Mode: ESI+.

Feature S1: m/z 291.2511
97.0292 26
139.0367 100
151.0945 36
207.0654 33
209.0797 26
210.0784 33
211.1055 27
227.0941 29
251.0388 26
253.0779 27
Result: No confident match or formula. RT 78 s.

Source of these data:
Listed for the study as a whole: Homo sapiens, environmental samples
Instrument: maXis
Preparation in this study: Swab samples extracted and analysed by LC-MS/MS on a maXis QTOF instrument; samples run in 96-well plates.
Material: house wall surface
Project: Amazon skin and environmental samples
Repository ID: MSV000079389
